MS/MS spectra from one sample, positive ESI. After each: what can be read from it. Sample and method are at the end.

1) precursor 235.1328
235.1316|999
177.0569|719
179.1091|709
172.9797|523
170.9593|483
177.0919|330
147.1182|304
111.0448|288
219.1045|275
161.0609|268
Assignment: Tentative composition C14H19O3+. Eluted at 2.9 min.

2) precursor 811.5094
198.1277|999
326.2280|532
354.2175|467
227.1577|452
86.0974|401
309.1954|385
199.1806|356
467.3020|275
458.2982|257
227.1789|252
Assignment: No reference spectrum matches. Formula: undetermined. Fragments with one fitting formula: 86.0974 C5H12N+. Eluted at 4.2 min.

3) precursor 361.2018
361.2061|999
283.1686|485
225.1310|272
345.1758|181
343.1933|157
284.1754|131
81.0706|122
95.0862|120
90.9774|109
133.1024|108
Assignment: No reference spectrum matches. Formula: undetermined. Fragments with one fitting formula: 95.0862 C7H11+, 81.0706 C6H9+. Eluted at 3.5 min.

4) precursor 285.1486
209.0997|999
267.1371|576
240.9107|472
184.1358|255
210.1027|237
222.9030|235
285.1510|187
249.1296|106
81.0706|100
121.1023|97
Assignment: C18H21O3+; most likely C18H20O3 as [M+H]+. No structure assigned. Some main peaks are unassigned, so the spectrum may be mixed. Eluted at 3.3 min.

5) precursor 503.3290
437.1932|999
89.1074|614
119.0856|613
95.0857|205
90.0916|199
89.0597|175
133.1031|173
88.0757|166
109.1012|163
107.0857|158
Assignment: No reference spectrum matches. Formula: undetermined. Fragments with one fitting formula: 119.0856 C9H11+, 109.1012 C8H13+, 107.0857 C8H11+, 95.0857 C7H11+, 90.0916 C4H12NO+, 89.1074 C4H13N2+, 89.0597 C4H9O2+, 88.0757 C4H10NO+. Commonly read as 89.0597 (polyethylene glycol unit), though other structures fit. Eluted at 4.8 min.

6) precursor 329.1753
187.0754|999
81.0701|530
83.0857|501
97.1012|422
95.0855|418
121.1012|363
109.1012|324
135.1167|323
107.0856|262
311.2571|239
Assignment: Tentative composition C20H25O4+. (p = 0.83). Eluted at 4.9 min.
Annotated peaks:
  81.0701 C6H9+
  83.0857 C6H11+
  95.0855 C7H11+
  97.1012 C7H13+
  107.0856 C8H11+
  109.1012 C8H13+
  121.1012 C9H13+
  135.1167 C10H15+ (C10H10O4 lost)
  187.0754 C12H11O2+ (C8H14O2 lost)
Chance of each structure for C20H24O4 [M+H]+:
  COC(=O)C1(C)CCCC2(C)c3ccc(C(C)=O)cc3C(=O)CC12 21%
  other 79%

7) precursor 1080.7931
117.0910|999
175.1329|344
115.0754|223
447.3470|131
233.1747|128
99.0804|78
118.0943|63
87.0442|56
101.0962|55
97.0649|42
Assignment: Tentatively CC(O)COC(C)COC(C)COC(C)COC(C)COC(C)COC(C)COC(C)COC(C)COC(C)COC(C)COC(C)COC(C)COC(C)COC(C)COC(C)COC(C)COC(C)CO (C54H110O19, [M+NH4]+). (p = 0.63). Eluted at 5.6 min.
Annotated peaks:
  87.0442 C4H7O2+
  97.0649 C6H9O+
  99.0804 C6H11O+
  101.0962 C6H13O+
  115.0754 C6H11O2+
  117.0910 C6H13O2+
  175.1329 C9H19O3+
  233.1747 C12H25O4+
  447.3470 C28H47O4+
Chance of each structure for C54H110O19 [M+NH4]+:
  CC(O)COC(C)COC(C)COC(C)COC(C)COC(C)COC(C)COC(C)COC(C)COC(C)COC(C)COC(C)COC(C)COC(C)COC(C)COC(C)COC(C)COC(C)CO 63%
  other 37%

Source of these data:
Species: Zea mays
MS platform: Q-Exactive
Preparation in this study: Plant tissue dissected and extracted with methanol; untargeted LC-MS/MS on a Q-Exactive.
Treatment: untreated control
Extract: methanol
Material: corn plant tissue
Data set: Corn-Bacillus Interaction V
Tags: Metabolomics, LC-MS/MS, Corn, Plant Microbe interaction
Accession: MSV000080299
